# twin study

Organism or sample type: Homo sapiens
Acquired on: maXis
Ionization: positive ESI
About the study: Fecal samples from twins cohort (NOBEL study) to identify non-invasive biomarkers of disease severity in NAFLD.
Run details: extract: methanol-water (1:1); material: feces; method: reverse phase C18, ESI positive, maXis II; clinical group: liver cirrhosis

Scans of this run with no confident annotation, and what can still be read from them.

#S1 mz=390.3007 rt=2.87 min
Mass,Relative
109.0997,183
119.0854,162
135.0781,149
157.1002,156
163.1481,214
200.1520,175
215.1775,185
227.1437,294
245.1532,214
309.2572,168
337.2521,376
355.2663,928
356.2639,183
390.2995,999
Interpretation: C24H40NO3+; most likely C24H39NO3 as [M+H]+. No structure assigned.

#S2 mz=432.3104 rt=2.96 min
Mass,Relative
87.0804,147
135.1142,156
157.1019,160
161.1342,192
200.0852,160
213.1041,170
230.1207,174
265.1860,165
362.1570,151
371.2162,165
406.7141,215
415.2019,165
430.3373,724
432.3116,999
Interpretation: Ion formula probably C26H42NO4+. This scan alone may not settle the call. Much of the strong signal is not assigned to this ion.

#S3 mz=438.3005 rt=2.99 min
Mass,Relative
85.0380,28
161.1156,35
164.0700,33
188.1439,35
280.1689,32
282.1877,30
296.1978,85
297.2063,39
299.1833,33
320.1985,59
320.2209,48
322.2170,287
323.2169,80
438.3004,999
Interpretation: Ion formula probably C28H40NO3+. Estimated probability 0.58.
Peaks:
161.1156 C8H17O3+
164.0700 C9H10NO2+
280.1689 C19H22NO+ loss of C9H18O2
297.2063 C20H27NO+•
320.1985 C22H26NO+ loss of C6H14O2
320.2209 C19H30NO3+ loss of C9H10
322.2170 C22H28NO+ loss of C6H12O2
438.3004 precursor

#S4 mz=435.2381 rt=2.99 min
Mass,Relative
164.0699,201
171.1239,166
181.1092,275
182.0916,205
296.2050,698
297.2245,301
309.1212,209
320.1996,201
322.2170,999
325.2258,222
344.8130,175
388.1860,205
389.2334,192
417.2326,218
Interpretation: Losses from the precursor: CH2O2 to 389.2334. No formula scored well. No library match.

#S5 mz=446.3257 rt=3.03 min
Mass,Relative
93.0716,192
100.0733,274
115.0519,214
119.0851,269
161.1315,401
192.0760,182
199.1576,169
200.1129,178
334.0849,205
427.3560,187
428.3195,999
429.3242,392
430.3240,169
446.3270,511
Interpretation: Ion formula probably C27H44NO4+. Much of the strong signal is not assigned to this ion.

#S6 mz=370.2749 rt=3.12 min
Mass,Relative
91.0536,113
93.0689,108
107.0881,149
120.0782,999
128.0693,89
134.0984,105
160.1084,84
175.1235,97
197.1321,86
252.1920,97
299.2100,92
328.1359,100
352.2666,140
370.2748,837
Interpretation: Fragments with one fitting formula: 93.0689 C7H9+, 91.0536 C7H7+. No formula scored well. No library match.

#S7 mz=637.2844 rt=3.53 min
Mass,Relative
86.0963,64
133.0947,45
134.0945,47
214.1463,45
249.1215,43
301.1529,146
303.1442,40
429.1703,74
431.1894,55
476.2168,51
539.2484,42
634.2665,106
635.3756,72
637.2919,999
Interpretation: Fragments with one fitting formula: 86.0963 C5H12N+. No formula scored well. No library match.

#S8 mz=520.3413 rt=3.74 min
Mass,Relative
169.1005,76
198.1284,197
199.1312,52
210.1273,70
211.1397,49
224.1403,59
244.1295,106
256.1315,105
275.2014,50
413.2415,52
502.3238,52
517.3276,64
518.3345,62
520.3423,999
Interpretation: Fragments with one fitting formula: 169.1005 C13H13+. No formula scored well. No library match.

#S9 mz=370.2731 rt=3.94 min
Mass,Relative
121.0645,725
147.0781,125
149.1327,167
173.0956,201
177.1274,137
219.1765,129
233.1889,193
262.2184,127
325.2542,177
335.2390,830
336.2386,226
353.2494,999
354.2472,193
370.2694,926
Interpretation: Fragments with one fitting formula: 149.1327 C11H17+. No formula scored well. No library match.

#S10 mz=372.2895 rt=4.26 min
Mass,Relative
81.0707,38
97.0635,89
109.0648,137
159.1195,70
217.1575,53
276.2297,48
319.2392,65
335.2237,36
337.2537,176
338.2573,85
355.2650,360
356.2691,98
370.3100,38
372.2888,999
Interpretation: Composition C24H38NO2+; not identified further. This scan alone may not settle the call.

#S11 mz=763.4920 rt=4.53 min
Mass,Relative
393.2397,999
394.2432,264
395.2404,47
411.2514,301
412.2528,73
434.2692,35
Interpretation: Ion formula probably C48H68NaO6+. Estimated probability 0.64.

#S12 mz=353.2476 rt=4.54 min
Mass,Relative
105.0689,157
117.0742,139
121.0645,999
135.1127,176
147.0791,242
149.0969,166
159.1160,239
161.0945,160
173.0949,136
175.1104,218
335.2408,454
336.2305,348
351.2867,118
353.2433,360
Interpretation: Ion formula probably C24H33O2+. Estimated probability 0.90.
Peaks:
105.0689 C8H9+
121.0645 C8H9O+
147.0791 C10H11O+
159.1160 C12H15+ loss of C12H18O2
161.0945 C11H13O+ loss of C13H20O
173.0949 C12H13O+ loss of C12H20O
175.1104 C12H15O+ loss of C12H18O
353.2433 precursor
Chance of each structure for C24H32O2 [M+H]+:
Quinbolone, CC12C=CC(=O)C=C1CCC1C2CCC2(C)C(OC3=CCCC3)CCC12, p=33%
CCCCCC1=CC2C(CCC3(C)C(=O)CCC23)C2(C)C=CC(=O)C=C12, p=6%
CC(C)CC=C1CC2C(CCC3(C)C(=O)CCC23)C2(C)C=CC(=O)C=C12, p=5%
none of these, p=56%

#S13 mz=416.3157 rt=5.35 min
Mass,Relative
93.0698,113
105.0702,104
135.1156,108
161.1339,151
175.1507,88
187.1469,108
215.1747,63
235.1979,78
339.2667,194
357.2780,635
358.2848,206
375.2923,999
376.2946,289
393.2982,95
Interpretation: Ion formula probably C26H42NO3+. Estimated probability 0.81.
Peaks:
93.0698 C7H9+
105.0702 C8H9+
135.1156 C10H15+
187.1469 C14H19+
339.2667 C24H35O+ loss of C2H7NO2
357.2780 C24H37O2+ loss of C2H5NO
358.2848 C24H38O2+•

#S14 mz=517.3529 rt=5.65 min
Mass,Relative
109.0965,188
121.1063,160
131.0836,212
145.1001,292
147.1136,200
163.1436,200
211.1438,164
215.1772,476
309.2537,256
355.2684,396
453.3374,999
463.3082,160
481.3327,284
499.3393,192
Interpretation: Losses from the precursor: H2O to 499.3393, 2 H2O to 481.3327, CH2O2 + H2O to 453.3374. Fragments with one fitting formula: 145.1001 C11H13+. No formula scored well. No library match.

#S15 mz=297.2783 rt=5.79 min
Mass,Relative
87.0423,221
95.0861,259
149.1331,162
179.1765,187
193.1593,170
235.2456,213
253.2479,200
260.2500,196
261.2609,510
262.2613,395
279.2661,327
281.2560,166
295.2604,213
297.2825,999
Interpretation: Losses from the precursor: H2O to 279.2661. Fragments with one fitting formula: 95.0861 C7H11+. No formula scored well. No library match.

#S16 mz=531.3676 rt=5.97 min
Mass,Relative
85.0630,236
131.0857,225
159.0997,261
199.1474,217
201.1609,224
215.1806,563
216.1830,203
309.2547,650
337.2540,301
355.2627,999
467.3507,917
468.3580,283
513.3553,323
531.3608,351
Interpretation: Ion formula probably C32H51O6+. Estimated probability 0.78.
Peaks:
131.0857 C10H11+
199.1474 C15H19+
309.2547 C23H33+
355.2627 C24H35O2+ loss of C8H16O4
467.3507 C31H47O3+ loss of CH2O2 + H2O
468.3580 C31H48O3+•
513.3553 C32H49O5+ loss of H2O
531.3608 precursor

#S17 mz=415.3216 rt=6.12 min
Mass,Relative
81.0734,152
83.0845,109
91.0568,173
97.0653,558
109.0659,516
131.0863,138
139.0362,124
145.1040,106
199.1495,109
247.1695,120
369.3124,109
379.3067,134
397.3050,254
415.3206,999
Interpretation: Fragments with one fitting formula: 97.0653 C6H9O+, 83.0845 C6H11+. No formula scored well. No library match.

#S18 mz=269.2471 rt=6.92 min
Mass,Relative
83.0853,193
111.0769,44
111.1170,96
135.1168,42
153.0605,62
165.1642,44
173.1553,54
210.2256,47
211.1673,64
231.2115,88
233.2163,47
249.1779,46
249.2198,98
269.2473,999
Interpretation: C17H33O2+; most likely C17H32O2 as [M+H]+. No structure assigned.

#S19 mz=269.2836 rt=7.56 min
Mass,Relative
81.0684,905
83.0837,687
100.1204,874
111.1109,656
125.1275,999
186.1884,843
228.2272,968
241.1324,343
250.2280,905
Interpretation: Ion formula probably C18H37O+. Much of the strong signal is not assigned to this ion.

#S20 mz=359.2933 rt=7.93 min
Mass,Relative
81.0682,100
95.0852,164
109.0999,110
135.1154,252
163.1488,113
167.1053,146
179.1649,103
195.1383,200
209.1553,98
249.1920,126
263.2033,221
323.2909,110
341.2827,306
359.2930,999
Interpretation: Composition C24H39O2+; not identified further.

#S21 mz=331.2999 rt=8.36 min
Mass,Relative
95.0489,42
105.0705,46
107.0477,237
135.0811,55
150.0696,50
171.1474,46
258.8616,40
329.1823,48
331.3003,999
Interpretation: Ion formula probably C23H39O+. Estimated probability 0.80.
Peaks:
95.0489 C6H7O+
105.0705 C8H9+
107.0477 C7H7O+
331.3003 precursor

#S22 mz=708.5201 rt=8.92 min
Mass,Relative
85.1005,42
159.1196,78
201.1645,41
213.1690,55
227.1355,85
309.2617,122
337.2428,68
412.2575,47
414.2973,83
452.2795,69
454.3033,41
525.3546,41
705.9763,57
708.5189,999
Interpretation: Composition C42H71NNaO6+; not identified further. This ion alone may not settle the call.

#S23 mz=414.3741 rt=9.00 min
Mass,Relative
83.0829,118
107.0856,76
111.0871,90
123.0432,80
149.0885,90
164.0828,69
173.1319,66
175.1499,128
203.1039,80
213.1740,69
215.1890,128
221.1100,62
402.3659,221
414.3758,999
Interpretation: Fragments with one fitting formula: 173.1319 C13H17+, 107.0856 C8H11+. No formula scored well. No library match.
